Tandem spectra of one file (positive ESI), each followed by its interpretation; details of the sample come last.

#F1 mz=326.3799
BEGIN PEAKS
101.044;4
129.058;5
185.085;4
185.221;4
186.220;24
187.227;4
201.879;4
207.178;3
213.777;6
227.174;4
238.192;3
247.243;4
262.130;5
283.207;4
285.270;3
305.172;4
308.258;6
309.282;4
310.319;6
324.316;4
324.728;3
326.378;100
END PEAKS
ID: Tentative composition C22H48N+. RT 6.6 min.

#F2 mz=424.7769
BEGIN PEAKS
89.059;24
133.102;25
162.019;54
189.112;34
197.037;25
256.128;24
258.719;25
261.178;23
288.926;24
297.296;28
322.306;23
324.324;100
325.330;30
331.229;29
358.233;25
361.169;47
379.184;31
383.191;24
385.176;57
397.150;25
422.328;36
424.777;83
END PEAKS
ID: Low-mass fragments fit 133.102 C10H13+, 89.059 C4H9O2+. Commonly read as 89.059 (polyethylene glycol unit), though other structures fit. RT 6.6 min.

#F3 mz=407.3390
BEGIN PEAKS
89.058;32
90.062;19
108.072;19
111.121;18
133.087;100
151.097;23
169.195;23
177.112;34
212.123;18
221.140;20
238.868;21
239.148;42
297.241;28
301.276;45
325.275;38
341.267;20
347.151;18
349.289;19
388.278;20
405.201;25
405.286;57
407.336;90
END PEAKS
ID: Likely formula C22H46O6 ([M+H]+, ion C22H47O6+). RT 6.8 min.

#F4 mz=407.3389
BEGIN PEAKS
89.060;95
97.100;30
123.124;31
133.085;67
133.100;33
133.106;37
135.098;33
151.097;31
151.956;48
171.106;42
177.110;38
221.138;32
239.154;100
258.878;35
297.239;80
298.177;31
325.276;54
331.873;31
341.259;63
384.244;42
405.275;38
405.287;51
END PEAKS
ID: Low-mass fragments fit 89.060 C4H9O2+. Commonly read as 89.060 (polyethylene glycol unit), though other structures fit. RT 6.8 min.

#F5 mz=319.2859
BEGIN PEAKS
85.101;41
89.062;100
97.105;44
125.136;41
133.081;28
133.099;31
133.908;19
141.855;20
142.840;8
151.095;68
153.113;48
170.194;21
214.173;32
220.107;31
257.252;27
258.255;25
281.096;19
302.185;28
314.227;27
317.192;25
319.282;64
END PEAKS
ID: Tentative composition C18H39O4+. This scan alone may not settle the call. Some main peaks are unassigned, so the spectrum may be mixed. RT 6.8 min.

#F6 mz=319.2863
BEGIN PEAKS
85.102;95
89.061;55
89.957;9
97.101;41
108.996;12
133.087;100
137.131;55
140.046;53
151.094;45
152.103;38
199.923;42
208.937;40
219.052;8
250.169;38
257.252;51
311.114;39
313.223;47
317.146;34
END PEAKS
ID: Low-mass fragments fit 133.087 C6H13O3+, 97.101 C7H13+, 85.102 C6H13+. Commonly read as 133.087 (polyethylene glycol unit), though other structures fit. RT 6.8 min.

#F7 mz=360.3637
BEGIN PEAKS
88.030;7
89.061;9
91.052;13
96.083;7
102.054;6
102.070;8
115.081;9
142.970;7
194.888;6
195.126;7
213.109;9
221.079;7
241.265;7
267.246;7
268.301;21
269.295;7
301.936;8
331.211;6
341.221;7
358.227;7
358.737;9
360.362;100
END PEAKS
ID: [M]+ of C25H46N; a weak lead is Cetalkonium, CCCCCCCCCCCCCCCC[N+](C)(C)Cc1ccccc1 or something close to it. RT 6.8 min.

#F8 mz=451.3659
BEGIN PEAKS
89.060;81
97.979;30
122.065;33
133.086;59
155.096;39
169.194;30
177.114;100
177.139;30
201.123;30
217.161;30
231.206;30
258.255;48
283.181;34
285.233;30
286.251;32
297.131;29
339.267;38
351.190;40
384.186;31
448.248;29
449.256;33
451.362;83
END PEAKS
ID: Tentative composition C24H51O7+. Some main peaks are unassigned, so the spectrum may be mixed. RT 6.8 min.

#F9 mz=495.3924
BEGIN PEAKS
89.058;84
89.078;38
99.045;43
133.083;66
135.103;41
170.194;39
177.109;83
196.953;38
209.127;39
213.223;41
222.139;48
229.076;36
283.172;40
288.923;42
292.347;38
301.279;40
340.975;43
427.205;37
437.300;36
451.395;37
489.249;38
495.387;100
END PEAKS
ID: Tentative composition C26H55O8+. Some main peaks are unassigned, so the spectrum may be mixed. RT 6.8 min.

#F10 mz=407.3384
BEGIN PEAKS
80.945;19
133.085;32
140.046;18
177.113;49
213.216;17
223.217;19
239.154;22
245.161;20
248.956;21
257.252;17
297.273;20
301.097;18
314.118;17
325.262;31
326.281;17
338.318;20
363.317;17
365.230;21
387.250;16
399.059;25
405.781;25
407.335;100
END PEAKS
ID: Tentative composition C22H47O6+. This scan alone may not settle the call. Some main peaks are unassigned, so the spectrum may be mixed. RT 6.8 min.

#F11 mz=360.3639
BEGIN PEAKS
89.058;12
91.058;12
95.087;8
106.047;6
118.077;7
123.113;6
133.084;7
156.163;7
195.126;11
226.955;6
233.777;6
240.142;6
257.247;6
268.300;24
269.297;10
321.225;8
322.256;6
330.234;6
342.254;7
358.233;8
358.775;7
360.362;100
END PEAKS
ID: The ion is C25H46N+. This scan alone may not settle the call. RT 6.9 min.

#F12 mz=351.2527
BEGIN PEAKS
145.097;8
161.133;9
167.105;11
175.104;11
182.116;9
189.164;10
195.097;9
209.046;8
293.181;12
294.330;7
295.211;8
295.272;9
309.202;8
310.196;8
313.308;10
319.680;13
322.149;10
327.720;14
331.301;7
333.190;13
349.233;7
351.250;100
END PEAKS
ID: The ion is C19H36NaO4+. This ion alone may not settle the call. RT 6.9 min.

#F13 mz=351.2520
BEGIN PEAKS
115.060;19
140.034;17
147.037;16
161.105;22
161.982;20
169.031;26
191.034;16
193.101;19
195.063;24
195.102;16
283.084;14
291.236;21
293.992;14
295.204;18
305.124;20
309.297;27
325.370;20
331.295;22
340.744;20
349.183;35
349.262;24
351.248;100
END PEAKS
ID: Tentative composition C19H36NaO4+. This ion alone may not settle the call. Some main peaks are unassigned, so the spectrum may be mixed. RT 6.9 min.

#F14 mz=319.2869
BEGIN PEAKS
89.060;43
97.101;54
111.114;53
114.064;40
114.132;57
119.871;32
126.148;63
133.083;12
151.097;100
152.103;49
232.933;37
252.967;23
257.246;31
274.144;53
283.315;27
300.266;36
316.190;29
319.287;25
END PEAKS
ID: Likely formula C18H38O4 ([M+H]+, ion C18H39O4+). Some main peaks are unassigned, so the spectrum may be mixed. RT 6.9 min.

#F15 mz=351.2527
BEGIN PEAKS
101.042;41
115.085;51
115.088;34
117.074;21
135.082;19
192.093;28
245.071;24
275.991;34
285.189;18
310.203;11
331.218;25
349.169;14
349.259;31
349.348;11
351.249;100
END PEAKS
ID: The ion is C19H36NaO4+. This ion alone may not settle the call. Some main peaks are unassigned, so the spectrum may be mixed. RT 6.9 min.

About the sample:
Source: Homo sapiens
MS platform: maXis
Method: C18 reverse phase, ESI positive, maXis
Clinical group: healthy
Extract: ethanol-water (1:1)
Material: hand skin swab
Study: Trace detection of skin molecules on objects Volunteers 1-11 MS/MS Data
Keywords: proteomics
